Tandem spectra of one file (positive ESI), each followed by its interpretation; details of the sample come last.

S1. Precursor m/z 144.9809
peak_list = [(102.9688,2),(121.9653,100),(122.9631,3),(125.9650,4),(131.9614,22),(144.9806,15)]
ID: Tentative composition C2H7ClO3P+. A better scan would help confirm this. Much of the strong signal is not assigned to this ion. tR 594 s.

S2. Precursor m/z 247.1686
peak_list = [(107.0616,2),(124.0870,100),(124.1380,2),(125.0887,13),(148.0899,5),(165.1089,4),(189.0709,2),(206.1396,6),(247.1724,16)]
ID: Tentative composition C16H23O2+. A better scan would help confirm this. (p = 0.83). tR 596 s.

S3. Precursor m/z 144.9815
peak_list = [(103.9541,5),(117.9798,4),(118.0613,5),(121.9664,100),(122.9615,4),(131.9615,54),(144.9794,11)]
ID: Reads as inorganic or metal-containing ion. (p = 0.80). tR 597 s.

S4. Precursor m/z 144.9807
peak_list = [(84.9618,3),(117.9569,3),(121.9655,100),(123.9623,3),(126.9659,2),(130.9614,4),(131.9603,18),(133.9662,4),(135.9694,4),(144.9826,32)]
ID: Reads as inorganic or metal-containing ion. (p = 0.80). tR 599 s.

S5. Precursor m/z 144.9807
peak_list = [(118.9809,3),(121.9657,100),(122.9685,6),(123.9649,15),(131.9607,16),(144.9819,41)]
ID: Reads as inorganic or metal-containing ion. (p = 0.80). tR 600 s.

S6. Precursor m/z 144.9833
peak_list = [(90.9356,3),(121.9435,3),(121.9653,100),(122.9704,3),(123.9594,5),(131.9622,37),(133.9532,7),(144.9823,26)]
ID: Reads as inorganic or metal-containing ion. (p = 0.80). tR 601 s.

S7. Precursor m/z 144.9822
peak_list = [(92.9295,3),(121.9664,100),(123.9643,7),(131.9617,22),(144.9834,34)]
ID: Reads as inorganic or metal-containing ion. (p = 0.80). tR 604 s.

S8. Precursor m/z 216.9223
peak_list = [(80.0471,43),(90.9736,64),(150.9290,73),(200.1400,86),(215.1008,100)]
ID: Tentative composition C5H4Cl3O3+. A better scan would help confirm this. tR 605 s.

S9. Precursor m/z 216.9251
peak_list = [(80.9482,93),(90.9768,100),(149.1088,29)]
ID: Reads as inorganic or metal-containing ion. A better scan would help confirm this. (p = 0.62). tR 606 s.

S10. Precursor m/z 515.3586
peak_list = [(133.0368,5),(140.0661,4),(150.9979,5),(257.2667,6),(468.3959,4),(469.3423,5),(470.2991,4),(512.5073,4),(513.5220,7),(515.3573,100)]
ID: Tentative composition C28H51O8+. A better scan would help confirm this. tR 609 s.

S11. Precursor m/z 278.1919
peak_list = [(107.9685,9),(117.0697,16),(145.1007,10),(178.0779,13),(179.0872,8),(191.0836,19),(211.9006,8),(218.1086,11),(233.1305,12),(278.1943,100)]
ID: Small ions: 145.1007 C11H13+, 117.0697 C9H9+. tR 614 s.

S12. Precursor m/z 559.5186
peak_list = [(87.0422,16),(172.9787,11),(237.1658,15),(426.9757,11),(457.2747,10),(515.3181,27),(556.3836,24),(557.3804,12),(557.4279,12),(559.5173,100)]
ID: Tentative composition C34H68N2NaO2+. This ion alone may not settle the call. tR 614 s.

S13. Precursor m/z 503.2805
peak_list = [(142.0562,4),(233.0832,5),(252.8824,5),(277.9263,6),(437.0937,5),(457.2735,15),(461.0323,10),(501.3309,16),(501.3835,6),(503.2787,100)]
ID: Neutral losses: CH2O2 to 457.2735. tR 617 s.

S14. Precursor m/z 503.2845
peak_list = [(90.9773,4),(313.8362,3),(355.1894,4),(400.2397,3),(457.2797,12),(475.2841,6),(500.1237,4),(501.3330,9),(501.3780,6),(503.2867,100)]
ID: Neutral losses: CH2O2 to 457.2797. tR 617 s.

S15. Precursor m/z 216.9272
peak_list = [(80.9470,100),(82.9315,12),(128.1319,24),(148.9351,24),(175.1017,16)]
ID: Reads as inorganic or metal-containing ion. A better scan would help confirm this. (p = 0.78). tR 621 s.

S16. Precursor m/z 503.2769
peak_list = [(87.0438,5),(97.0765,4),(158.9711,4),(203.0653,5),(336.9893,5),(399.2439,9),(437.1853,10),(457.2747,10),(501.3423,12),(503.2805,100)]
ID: Small ions: 97.0765 C5H9N2+, 87.0438 C4H7O2+. tR 623 s.

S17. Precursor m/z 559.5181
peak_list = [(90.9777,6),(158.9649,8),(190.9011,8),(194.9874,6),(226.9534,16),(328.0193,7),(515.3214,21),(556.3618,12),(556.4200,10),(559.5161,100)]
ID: Tentative composition C34H68N2NaO2+. This ion alone may not settle the call. tR 623 s.

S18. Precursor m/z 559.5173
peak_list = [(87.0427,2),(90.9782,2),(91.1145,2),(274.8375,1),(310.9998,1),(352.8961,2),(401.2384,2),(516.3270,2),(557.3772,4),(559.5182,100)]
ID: Tentative composition C34H68N2NaO2+. This ion alone may not settle the call. tR 625 s.

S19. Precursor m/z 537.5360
peak_list = [(228.0134,6),(281.2931,21,"C18H37N2+"),(282.2792,100,"C18H36NO+"),(283.2833,12),(284.2899,11),(299.3089,13),(300.3111,10),(337.0206,6),(535.3210,10),(537.5347,82,"precursor")]
ID: Likely formula C34H68N2O2 ([M+H]+, ion C34H69N2O2+). A better scan would help confirm this. (p = 0.76). tR 625 s.
Chance of each structure for C34H68N2O2 [M+H]+: N-[2-(hexadecanoylamino)ethyl]hexadecanamide, CCCCCCCCCCCCCCCC(=O)NCCNC(=O)CCCCCCCCCCCCCCC, p=24%; 2-hexyl-N-[2-(2-hexyldecanoylamino)ethyl]decanamide, CCCCCCCCC(CCCCCC)C(=O)NCCNC(=O)C(CCCCCC)CCCCCCCC, p=6%; not listed, p=70%

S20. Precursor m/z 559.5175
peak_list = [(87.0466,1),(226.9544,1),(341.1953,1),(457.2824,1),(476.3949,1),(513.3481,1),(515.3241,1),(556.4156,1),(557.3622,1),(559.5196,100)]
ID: Tentative composition C34H68N2NaO2+. This ion alone may not settle the call. tR 626 s.

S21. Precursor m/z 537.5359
peak_list = [(281.2962,16,"C18H37N2+"),(282.2799,100,"C18H36NO+"),(283.2815,22),(284.2815,3),(299.3042,23,"C18H39N2O+"),(300.3122,5),(301.3258,3),(310.3080,3),(535.3690,2),(537.5361,48,"precursor")]
ID: Tentatively N-[2-(hexadecanoylamino)ethyl]hexadecanamide, CCCCCCCCCCCCCCCC(=O)NCCNC(=O)CCCCCCCCCCCCCCC or a related isomer (C34H68N2O2, [M+H]+). (p = 0.66). tR 626 s.
Chance of each structure for C34H68N2O2 [M+H]+: N-[2-(hexadecanoylamino)ethyl]hexadecanamide, CCCCCCCCCCCCCCCC(=O)NCCNC(=O)CCCCCCCCCCCCCCC, p=66%; not listed, p=34%

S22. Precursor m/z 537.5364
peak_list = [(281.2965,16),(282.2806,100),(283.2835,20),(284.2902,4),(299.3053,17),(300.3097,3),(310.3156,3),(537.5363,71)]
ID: Ion formula C34H69N2O2+; adduct and structure open. A better scan would help confirm this. tR 627 s.

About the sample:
Source given for the study: Homo sapiens
Instrument: maXis
Study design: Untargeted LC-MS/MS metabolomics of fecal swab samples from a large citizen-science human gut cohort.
Dataset: AmericanGut3K dataset
